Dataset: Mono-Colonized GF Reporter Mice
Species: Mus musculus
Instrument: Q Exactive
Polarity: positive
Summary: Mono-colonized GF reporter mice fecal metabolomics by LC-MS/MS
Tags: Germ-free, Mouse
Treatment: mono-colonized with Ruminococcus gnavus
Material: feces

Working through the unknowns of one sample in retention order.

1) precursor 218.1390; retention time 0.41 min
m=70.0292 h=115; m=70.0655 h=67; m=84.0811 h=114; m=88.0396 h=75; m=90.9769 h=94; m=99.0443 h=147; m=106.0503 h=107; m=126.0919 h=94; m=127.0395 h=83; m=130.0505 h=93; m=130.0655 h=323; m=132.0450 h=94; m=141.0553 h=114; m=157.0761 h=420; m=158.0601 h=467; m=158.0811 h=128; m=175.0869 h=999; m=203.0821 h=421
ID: Best ion formula, uncertain: C10H20NO4+. Much of the strong signal is not assigned to this ion.

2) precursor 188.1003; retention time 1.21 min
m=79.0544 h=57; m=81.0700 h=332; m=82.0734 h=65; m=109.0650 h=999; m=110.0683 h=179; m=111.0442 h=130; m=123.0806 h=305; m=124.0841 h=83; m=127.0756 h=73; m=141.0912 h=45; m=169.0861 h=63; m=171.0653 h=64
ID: C9H15O4+; most likely C9H14O4 as [M+H]+. No structure assigned. The selected precursor is its M+1 isotope peak.

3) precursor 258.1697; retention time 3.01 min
m=95.0856 h=367 [C7H11+]; m=97.0649 h=304 [C6H9O+]; m=107.0857 h=428 [C8H11+]; m=109.0650 h=297 [C7H9O+]; m=111.0442 h=397 [C6H7O2+]; m=111.0806 h=343 [C7H11O+]; m=113.0598 h=351 [C6H9O2+]; m=121.1014 h=839; m=123.0806 h=999; m=125.0964 h=341 [C8H13O+]; m=137.0965 h=315 [C9H13O+]; m=153.0911 h=301 [C9H13O2+]; m=163.1118 h=458 [C11H15O+]; m=165.0912 h=401 [C10H13O2+]; m=181.0862 h=290 [C10H13O3+]; m=181.1225 h=432 [C11H17O2+]; m=183.1020 h=939 [C10H15O3+]; m=223.0965 h=295
ID: Best ion formula, uncertain: C13H24NO4+.

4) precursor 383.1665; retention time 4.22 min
m=95.0856 h=232 [C7H11+]; m=97.0650 h=415 [C6H9O+]; m=99.0442 h=457 [C5H7O2+]; m=101.0598 h=190 [C5H9O2+]; m=107.0857 h=228 [C8H11+]; m=109.1013 h=207 [C8H13+]; m=111.0807 h=261 [C7H11O+]; m=113.0599 h=264 [C6H9O2+]; m=121.0623 h=380 [C6H10NaO+]; m=121.1015 h=412; m=123.0419 h=999 [C5H8NaO2+]; m=123.0807 h=832; m=125.0212 h=269 [C4H6NaO3+]; m=137.0574 h=427 [C6H10NaO2+]; m=137.0966 h=240 [C9H13O+]; m=139.0756 h=289 [C8H11O2+]; m=179.1066 h=205 [C11H15O2+]; m=253.1049 h=246 [C11H18NaO5+]
ID: C17H28NaO8+; most likely C17H28O8 as [M+Na]+. No structure assigned.

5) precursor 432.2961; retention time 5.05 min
m=55.0548 h=154 [C4H7+]; m=57.0340 h=141 [C3H5O+]; m=74.0968 h=135; m=93.0701 h=118 [C7H9+]; m=95.0856 h=202 [C7H11+]; m=97.0650 h=323 [C6H9O+]; m=99.0442 h=355 [C5H7O2+]; m=99.0805 h=159 [C6H11O+]; m=101.0599 h=131 [C5H9O2+]; m=107.0857 h=142 [C8H11+]; m=109.1014 h=196 [C8H13+]; m=111.0807 h=217 [C7H11O+]; m=113.0598 h=256 [C6H9O2+]; m=119.0858 h=999 [C9H11+]; m=121.1015 h=127; m=123.0806 h=234; m=123.1171 h=173 [C9H15+]; m=135.0808 h=352 [C9H11O+]
ID: C22H42NO7+; most likely C22H38O7 as [M+NH4]+. No structure assigned.

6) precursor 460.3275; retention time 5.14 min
m=69.0702 h=181 [C5H9+]; m=83.0857 h=231 [C6H11+]; m=95.0856 h=277 [C7H11+]; m=97.0649 h=400 [C6H9O+]; m=99.0441 h=387 [C5H7O2+]; m=99.0806 h=132 [C6H11O+]; m=101.0598 h=191 [C5H9O2+]; m=107.0857 h=143 [C8H11+]; m=109.0649 h=139 [C7H9O+]; m=109.1013 h=205 [C8H13+]; m=111.0806 h=216 [C7H11O+]; m=113.0598 h=326 [C6H9O2+]; m=119.0858 h=999 [C9H11+]; m=121.1014 h=255; m=123.0806 h=352; m=123.1172 h=174 [C9H15+]; m=135.0809 h=230 [C9H11O+]; m=141.0911 h=138 [C8H13O2+]
ID: C24H46NO7+; most likely C24H42O7 as [M+NH4]+. No structure assigned.

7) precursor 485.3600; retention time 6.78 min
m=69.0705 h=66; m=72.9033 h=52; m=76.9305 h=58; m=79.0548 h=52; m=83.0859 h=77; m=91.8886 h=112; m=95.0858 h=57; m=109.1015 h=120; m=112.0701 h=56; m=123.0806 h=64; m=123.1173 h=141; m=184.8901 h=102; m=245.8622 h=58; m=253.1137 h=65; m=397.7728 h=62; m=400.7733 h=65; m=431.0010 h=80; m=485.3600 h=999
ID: Ion formula C29H50NaO4+; adduct and structure open. This ion alone may not settle the call.

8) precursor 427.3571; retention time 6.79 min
m=57.0704 h=72 [C4H9+]; m=69.0702 h=273 [C5H9+]; m=81.0700 h=76 [C6H9+]; m=83.0856 h=139 [C6H11+]; m=95.0855 h=98 [C7H11+]; m=97.1013 h=65 [C7H13+]; m=109.1013 h=83 [C8H13+]; m=111.1170 h=48 [C8H15+]; m=123.1171 h=47 [C9H15+]; m=149.0961 h=84 [C10H13O+]; m=163.1118 h=74 [C11H15O+]; m=165.0912 h=999 [C10H13O2+]; m=166.0944 h=85; m=177.0913 h=71 [C11H13O2+]; m=191.1070 h=71 [C12H15O2+]; m=203.1073 h=52 [C13H15O2+]; m=205.1225 h=84 [C13H17O2+]; m=427.3568 h=63 [C29H47O2+ precursor]
ID: C29H47O2+; most likely C29H46O2 as [M+H]+. No structure assigned. Class: Prenol lipids.
Candidates for C29H46O2 [M+H]+, with the chance of each: CC(C)=CCCC(C)=CCCC(C)CCCC1(C)CCc2c(C)c(O)c(C)c(C)c2O1, p=49% | none of these, p=51%
